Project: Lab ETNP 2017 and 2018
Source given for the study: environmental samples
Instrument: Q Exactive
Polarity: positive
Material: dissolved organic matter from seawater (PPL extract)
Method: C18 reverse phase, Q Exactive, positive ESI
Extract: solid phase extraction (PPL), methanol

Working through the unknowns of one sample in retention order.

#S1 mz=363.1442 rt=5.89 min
Large: m/z 363.1429 [C19H23O7+ (precursor)]
Medium: m/z 225.1280 [C16H17O+], 229.1223 [C15H17O2+], 239.1071 [C16H15O2+], 243.1382 [C16H19O2+], 257.1179 [C16H17O3+], 257.1541 [C17H21O2+], 271.1336 [C17H19O3+ (loss of C2H4O4)], 285.1133 [C17H17O4+ (loss of C2H6O3)], 285.1491 [C18H21O3+ (loss of CH2O4)], 299.1285 [C18H19O4+ (loss of CH2O2 + H2O)], 299.1646, 303.1234 [C17H19O5+ (loss of C2H4O2)], 317.1392 [C18H21O5+ (loss of CH2O2)], 317.1761, 327.1598, 345.1339 [C19H21O6+ (loss of H2O)], 345.1711
Result: C19H23O7+; most likely C19H22O7 as [M+H]+. No structure assigned. (p = 0.89)

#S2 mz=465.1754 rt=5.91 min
Large: m/z 465.1750 [C23H29O10+ (precursor)]
Medium: m/z 213.0919 [C14H13O2+], 327.1233 [C19H19O5+], 341.1386 [C20H21O5+], 369.1336 [C21H21O6+ (loss of C2H8O4)], 387.1411, 401.1561, 419.1682, 433.1490 [C22H25O9+ (loss of CH4O)], 447.1607
Small: m/z 161.0966 [C11H13O+], 173.0970 [C12H13O+], 215.1073 [C14H15O2+], 239.1077 [C16H15O2+], 253.1228 [C17H17O2+], 323.1284 [C20H19O4+], 415.1371, 429.1441
Result: Best ion formula, uncertain: C23H29O10+. (p = 0.53)

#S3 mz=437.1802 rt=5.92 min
Large: m/z 227.1073 [C15H15O2+], 241.1233 [C16H17O2+], 253.1234 [C17H17O2+], 267.1385 [C18H19O2+], 271.1008, 271.1331 [C17H19O3+], 281.1176, 295.1331 [C19H19O3+], 299.1288 [C18H19O4+], 313.1439 [C19H21O4+], 327.1602 [C20H23O4+], 341.1392 [C20H21O5+ (loss of C2H8O4)], 359.1503 [C20H23O6+ (loss of C2H6O3)], 373.1656 [C21H25O6+ (loss of CH2O2 + H2O)], 387.1448 [C21H23O7+ (loss of CH6O2)], 401.1567, 405.1638, 419.1721 [C22H27O8+ (loss of H2O)]
Result: C22H29O9+; most likely C22H28O9 as [M+H]+. No structure assigned. (p = 0.88)

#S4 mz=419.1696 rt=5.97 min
Large: m/z 419.1698 [C22H27O8+ (precursor)]
Medium: m/z 253.1231 [C17H17O2+], 267.1383 [C18H19O2+], 295.1338 [C19H19O3+], 327.1602 [C20H23O4+ (loss of C2H4O4)], 341.1399 [C20H21O5+ (loss of C2H6O3)], 355.1545 [C21H23O5+ (loss of CH2O2 + H2O)], 373.1663 [C21H25O6+ (loss of CH2O2)], 401.1574
Small: m/z 164.0706, 195.1169 [C15H15+], 211.1132, 215.1060, 239.1078 [C16H15O2+], 281.1176 [C18H17O3+], 313.1447 [C19H21O4+], 359.1511, 387.1458 [C21H23O7+ (loss of CH4O)]
Result: Composition C22H27O8+; not identified further. This scan alone may not settle the call. (p = 0.92)

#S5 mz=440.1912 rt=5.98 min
Large: m/z 299.1280 [C18H19O4+], 313.1438 [C19H21O4+], 327.1228 [C19H19O5+], 345.1338 [C19H21O6+ (loss of C2H9NO3)], 359.1493 [C20H23O6+ (loss of CH7NO3)], 363.1452 [C19H23O7+ (loss of C2H7NO2)], 373.1289 [C20H21O7+ (loss of CH9NO2)], 377.1601 [C20H25O7+ (loss of CH5NO2)], 387.1383, 387.1869, 391.1395 [C20H23O8+ (loss of CH7NO)], 405.1509, 423.1626
Medium: m/z 253.1236, 271.1330 [C17H19O3+], 317.1389 [C18H21O5+], 359.1866, 405.1941
Result: C21H30NO9+; most likely C21H26O9 as [M+NH4]+. No structure assigned. (p = 0.96)

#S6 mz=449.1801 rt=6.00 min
Large: m/z 109.0648 [C7H9O+], 199.1120 [C14H15O+], 215.1073 [C14H15O2+], 241.1227 [C16H17O2+], 297.1132 [C18H17O4+], 297.1495 [C19H21O3+], 307.1334 [C20H19O3+], 311.1277 [C19H19O4+], 311.1653 [C20H23O3+], 325.1444 [C20H21O4+], 353.1387 [C21H21O5+ (loss of C2H8O4)], 371.1498 [C21H23O6+ (loss of C2H6O3)], 385.1657 [C22H25O6+ (loss of CH2O2 + H2O)], 389.1637, 403.1784, 413.1550, 417.1623, 431.1694 [C23H27O8+ (loss of H2O)]
Result: Best ion formula, uncertain: C23H29O9+. (p = 0.78)

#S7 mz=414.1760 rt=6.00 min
Large: m/z 179.1675, 301.1086 [C17H17O5+], 301.1452, 315.1609, 319.1191 [C17H19O6+ (loss of C2H9NO3)], 319.1561, 333.1349 [C18H21O6+ (loss of CH7NO3)], 333.1719, 337.1299, 347.1136 [C18H19O7+ (loss of CH9NO2)], 347.1519, 351.1456 [C18H23O7+ (loss of CH5NO2)], 361.1670, 365.1247 [C18H21O8+ (loss of CH7NO)], 379.1400 [C19H23O8+ (loss of H2O + NH3)], 379.1781, 397.1420, 397.1971
Result: Composition C19H28NO9+; not identified further. (p = 1.00)

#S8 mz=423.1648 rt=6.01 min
Large: m/z 423.1646 [C21H27O9+ (precursor)]
Medium: m/z 173.0964 [C12H13O+], 229.1227 [C15H17O2+], 241.1229 [C16H17O2+], 257.1174 [C16H17O3+], 271.1337 [C17H19O3+], 299.1279 [C18H19O4+], 313.1439 [C19H21O4+], 317.1385 [C18H21O5+], 327.1230 [C19H19O5+ (loss of C2H8O4)], 345.1341 [C19H21O6+ (loss of C2H6O3)], 359.1492 [C20H23O6+ (loss of CH2O2 + H2O)], 363.1445 [C19H23O7+ (loss of C2H4O2)], 373.1263, 377.1597 [C20H25O7+ (loss of CH2O2)], 387.1371, 391.1382 [C20H23O8+ (loss of CH4O)], 405.1517
Result: C21H27O9+; most likely C21H26O9 as [M+H]+. No structure assigned. Class: Prenol lipids. (p = 0.86)

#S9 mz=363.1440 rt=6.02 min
Large: m/z 363.1427 [C19H23O7+ (precursor)]
Medium: m/z 199.1116 [C14H15O+], 211.1124 [C15H15O+], 215.1074 [C14H15O2+], 229.1223 [C15H17O2+], 243.1382 [C16H19O2+], 257.1179 [C16H17O3+], 257.1541 [C17H21O2+], 271.1335 [C17H19O3+ (loss of C2H4O4)], 285.1132 [C17H17O4+ (loss of C2H6O3)], 285.1492 [C18H21O3+ (loss of CH2O4)], 299.1285 [C18H19O4+ (loss of CH2O2 + H2O)], 299.1648, 317.1390 [C18H21O5+ (loss of CH2O2)], 317.1757, 327.1597, 345.1338 [C19H21O6+ (loss of H2O)], 345.1699
Result: C19H23O7+; most likely C19H22O7 as [M+H]+. No structure assigned. (p = 0.88)

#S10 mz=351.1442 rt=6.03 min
Large: m/z 273.1128 [C16H17O4+ (loss of C2H6O3)], 287.1285 [C17H19O4+ (loss of CH2O2 + H2O)], 305.1391 [C17H21O5+ (loss of CH2O2)], 333.1336 [C18H21O6+ (loss of H2O)], 333.1713, 351.1429 [C18H23O7+ (precursor)]
Medium: m/z 171.1171 [C13H15+], 199.1118 [C14H15O+], 203.1073 [C13H15O2+], 227.1070 [C15H15O2+], 231.1017 [C14H15O3+], 241.1229 [C16H17O2+], 245.1175 [C15H17O3+], 259.1332 [C16H19O3+ (loss of C2H4O4)], 273.1488 [C17H21O3+ (loss of CH2O4)], 287.1645, 291.1235 [C16H19O5+ (loss of C2H4O2)], 315.1595
Result: C18H23O7+; most likely C18H22O7 as [M+H]+. No structure assigned. (p = 0.87)

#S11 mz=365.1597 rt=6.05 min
Large: m/z 241.1232 [C16H17O2+], 287.1270, 301.1428, 319.1530, 329.1371, 347.1479, 365.1582 [C19H25O7+ (precursor)]
Medium: m/z 157.1013 [C12H13+], 199.1120 [C14H15O+], 213.1276 [C15H17O+], 227.1072 [C15H15O2+], 245.1174 [C15H17O3+], 255.1373, 259.1323, 269.1167 [C17H17O3+ (loss of C2H8O4)], 273.1476, 283.1320, 305.1382 [C17H21O5+ (loss of C2H4O2)]
Result: C19H25O7+; most likely C19H24O7 as [M+H]+. No structure assigned. (p = 0.87)

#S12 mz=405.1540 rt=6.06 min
Large: m/z 405.1532 [C21H25O8+ (precursor)]
Medium: m/z 327.1233 [C19H19O5+ (loss of C2H6O3)], 341.1759, 387.1438 [C21H23O7+ (loss of H2O)], 387.1829
Small: m/z 211.1119 [C15H15O+], 253.1239, 267.1385 [C18H19O2+], 271.1336 [C17H19O3+], 281.1176 [C18H17O3+], 281.1508, 299.1285 [C18H19O4+], 313.1443 [C19H21O4+ (loss of C2H4O4)], 327.1607 [C20H23O4+ (loss of CH2O4)], 341.1382 [C20H21O5+ (loss of CH2O2 + H2O)], 359.1476, 359.1875, 369.1712
Result: Best ion formula, uncertain: C21H25O8+. This scan alone may not settle the call. (p = 0.79)

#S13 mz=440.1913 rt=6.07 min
Large: m/z 299.1286 [C18H19O4+], 317.1389 [C18H21O5+], 327.1232 [C19H19O5+], 341.1721, 345.1336 [C19H21O6+ (loss of C2H9NO3)], 359.1493 [C20H23O6+ (loss of CH7NO3)], 359.1871, 363.1444 [C19H23O7+ (loss of C2H7NO2)], 373.1266, 377.1606 [C20H25O7+ (loss of CH5NO2)], 387.1388, 387.1888 [C18H29NO8+•], 391.1375, 405.1483, 405.1934, 423.1608
Medium: m/z 327.1602 [C20H23O4+], 341.1421
Result: Composition C21H30NO9+; not identified further. (p = 0.99)

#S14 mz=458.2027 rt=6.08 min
Large: m/z 285.1129, 299.1283 [C18H19O4+], 303.1234, 317.1390 [C18H21O5+], 331.1179 [C18H19O6+], 345.1339 [C19H21O6+], 349.1283 [C18H21O7+], 359.1496 [C20H23O6+ (loss of CH9NO4)], 363.1445 [C19H23O7+ (loss of C2H9NO3)], 373.1280 [C20H21O7+ (loss of CH11NO3)], 377.1609 [C20H25O7+ (loss of CH7NO3)], 391.1384 [C20H23O8+ (loss of CH9NO2)], 395.1716 [C20H27O8+ (loss of CH5NO2)], 405.1515, 409.1495 [C20H25O9+ (loss of CH7NO)], 417.1510, 423.1640, 441.1779
Result: C21H32NO10+; most likely C21H28O10 as [M+NH4]+. No structure assigned. (p = 0.96)

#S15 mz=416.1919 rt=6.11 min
Large: m/z 233.1172 [C14H17O3+], 243.1024, 261.1125, 275.1281 [C16H19O4+], 289.1076 [C16H17O5+], 293.1387 [C16H21O5+], 303.1232 [C17H19O5+], 317.1387 [C18H21O5+ (loss of CH9NO4)], 321.1336 [C17H21O6+ (loss of C2H9NO3)], 335.1491 [C18H23O6+ (loss of CH7NO3)], 339.1443 [C17H23O7+ (loss of C2H7NO2)], 349.1283 [C18H21O7+ (loss of CH9NO2)], 353.1598 [C18H25O7+ (loss of CH5NO2)], 363.1434 [C19H23O7+ (loss of 2 H2O + NH3)], 367.1391 [C18H23O8+ (loss of CH7NO)], 375.1420, 381.1535, 399.1656 [C19H27O9+ (loss of NH3)]
Result: C19H30NO9+; most likely C19H26O9 as [M+NH4]+. No structure assigned. (p = 0.96)

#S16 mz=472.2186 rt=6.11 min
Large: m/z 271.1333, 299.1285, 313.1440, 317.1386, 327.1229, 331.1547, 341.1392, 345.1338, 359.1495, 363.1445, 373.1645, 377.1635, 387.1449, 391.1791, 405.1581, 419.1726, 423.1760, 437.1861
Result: C22H34NO10+; most likely C22H30O10 as [M+NH4]+. No structure assigned.

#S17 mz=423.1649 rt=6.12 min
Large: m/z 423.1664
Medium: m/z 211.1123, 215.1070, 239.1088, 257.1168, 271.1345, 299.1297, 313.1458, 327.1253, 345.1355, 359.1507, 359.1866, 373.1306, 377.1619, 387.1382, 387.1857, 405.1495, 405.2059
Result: C21H27O9+; most likely C21H26O9 as [M+H]+. No structure assigned.

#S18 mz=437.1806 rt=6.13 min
Large: m/z 173.0966 [C12H13O+], 215.1072 [C14H15O2+], 227.1080 [C15H15O2+], 253.1233 [C17H17O2+], 267.1387 [C18H19O2+], 295.1336 [C19H19O3+], 299.1283 [C18H19O4+], 313.1438 [C19H21O4+], 327.1266, 327.1586 [C20H23O4+], 331.1551 [C19H23O5+], 341.1391 [C20H21O5+ (loss of C2H8O4)], 359.1497 [C20H23O6+ (loss of C2H6O3)], 373.1652 [C21H25O6+ (loss of CH2O2 + H2O)], 391.1768 [C21H27O7+ (loss of CH2O2)], 401.1566, 405.1605, 419.1692
Result: C22H29O9+; most likely C22H28O9 as [M+H]+. No structure assigned. (p = 0.95)

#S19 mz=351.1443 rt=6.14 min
Large: m/z 273.1128 [C16H17O4+ (loss of C2H6O3)], 287.1283 [C17H19O4+ (loss of CH2O2 + H2O)], 287.1642, 305.1386 [C17H21O5+ (loss of CH2O2)], 333.1333 [C18H21O6+ (loss of H2O)], 333.1708, 351.1430 [C18H23O7+ (precursor)]
Medium: m/z 157.1015 [C12H13+], 171.1169 [C13H15+], 199.1117 [C14H15O+], 203.1068 [C13H15O2+], 231.1021 [C14H15O3+], 245.1175 [C15H17O3+], 245.1546 [C16H21O2+], 259.1331 [C16H19O3+ (loss of C2H4O4)], 273.1487 [C17H21O3+ (loss of CH2O4)], 291.1234 [C16H19O5+ (loss of C2H4O2)], 315.1594
Result: C18H23O7+; most likely C18H22O7 as [M+H]+. No structure assigned. (p = 0.86)

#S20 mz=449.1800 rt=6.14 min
Large: m/z 449.1820 [C23H29O9+ (precursor)]
Medium: m/z 279.1383 [C19H19O2+], 297.1496 [C19H21O3+], 325.1443 [C20H21O4+], 343.1544 [C20H23O5+], 353.1392 [C21H21O5+ (loss of C2H8O4)], 371.1513, 385.1658 [C22H25O6+ (loss of CH2O2 + H2O)], 413.1533, 417.1593, 431.1668
Small: m/z 239.1078 [C16H15O2+], 265.1229 [C18H17O2+], 283.1340 [C18H19O3+], 311.1280 [C19H19O4+], 329.1391 [C19H21O5+], 367.1533, 389.1599 [C21H25O7+ (loss of C2H4O2)]
Result: C23H29O9+; most likely C23H28O9 as [M+H]+. No structure assigned. This scan alone may not settle the call. (p = 0.72)

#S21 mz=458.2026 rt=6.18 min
Large: m/z 285.1126, 299.1280 [C18H19O4+], 303.1230, 317.1386 [C18H21O5+], 331.1177 [C18H19O6+], 345.1339 [C19H21O6+], 363.1445 [C19H23O7+ (loss of C2H9NO3)], 373.1260, 377.1601 [C20H25O7+ (loss of CH7NO3)], 391.1376, 395.1718 [C20H27O8+ (loss of CH5NO2)], 405.1495, 409.1493 [C20H25O9+ (loss of CH7NO)], 423.1640, 441.1754 [C21H29O10+ (loss of NH3)]
Medium: m/z 257.1175, 313.1079 [C18H17O5+], 359.1491 [C20H23O6+ (loss of CH9NO4)]
Result: C21H32NO10+; most likely C21H28O10 as [M+NH4]+. No structure assigned. (p = 0.97)

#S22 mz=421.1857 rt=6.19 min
Large: m/z 403.1794, 421.1905 [C22H29O8+ (precursor)]
Medium: m/z 211.1127 [C15H15O+], 215.1072 [C14H15O2+], 241.1234 [C16H17O2+], 255.1389 [C17H19O2+], 269.1181 [C17H17O3+], 283.1336 [C18H19O3+], 297.1493 [C19H21O3+], 311.1282 [C19H19O4+], 315.1238 [C18H19O5+], 325.1442 [C20H21O4+ (loss of C2H8O4)], 339.1595 [C21H23O4+ (loss of CH6O4)], 343.1550 [C20H23O5+ (loss of C2H6O3)], 357.1707 [C21H25O5+ (loss of CH2O2 + H2O)], 375.1840, 385.1660 [C22H25O6+ (loss of 2 H2O)], 403.1366
Result: C22H29O8+; most likely C22H28O8 as [M+H]+. No structure assigned. (p = 0.92)

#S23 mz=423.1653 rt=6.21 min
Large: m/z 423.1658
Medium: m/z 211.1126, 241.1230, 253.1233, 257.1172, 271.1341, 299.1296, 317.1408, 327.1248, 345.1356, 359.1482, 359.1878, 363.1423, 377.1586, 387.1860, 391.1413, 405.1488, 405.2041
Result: Composition C21H27O9+; not identified further.

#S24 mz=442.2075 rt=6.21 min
Large: m/z 283.1331 [C18H19O3+], 301.1440 [C18H21O4+], 315.1228 [C18H19O5+], 329.1389 [C19H21O5+], 333.1334 [C18H21O6+], 347.1498 [C19H23O6+ (loss of C2H9NO3)], 357.1336 [C20H21O6+ (loss of CH11NO3)], 361.1652 [C20H25O6+ (loss of CH7NO3)], 365.1599 [C19H25O7+ (loss of C2H7NO2)], 375.1451 [C20H23O7+ (loss of CH9NO2)], 379.1783, 389.1591 [C21H25O7+ (loss of 2 H2O + NH3)], 393.1592, 407.1732, 425.1869
Medium: m/z 241.1234 [C16H17O2+], 287.1284, 347.1125 [C18H19O7+ (loss of C3H13NO2)]
Result: C21H32NO9+; most likely C21H28O9 as [M+NH4]+. No structure assigned. (p = 0.95)

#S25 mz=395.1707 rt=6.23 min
Large: m/z 271.1331 [C17H19O3+], 317.1390 [C18H21O5+ (loss of C2H6O3)], 331.1545 [C19H23O5+ (loss of CH2O2 + H2O)], 377.1588, 395.1707 [C20H27O8+ (precursor)]
Medium: m/z 229.1232 [C15H17O2+], 243.1385 [C16H19O2+], 253.1237 [C17H17O2+], 257.1175 [C16H17O3+], 285.1490 [C18H21O3+], 289.1440 [C17H21O4+], 297.1837, 299.1284 [C18H19O4+ (loss of C2H8O4)], 303.1598 [C18H23O4+ (loss of C2H4O4)], 313.1439 [C19H21O4+ (loss of CH6O4)], 345.1342 [C19H21O6+ (loss of CH6O2)], 349.1656 [C19H25O6+ (loss of CH2O2)], 359.1492 [C20H23O6+ (loss of 2 H2O)]
Result: C20H27O8+; most likely C20H26O8 as [M+H]+. No structure assigned. (p = 0.96)
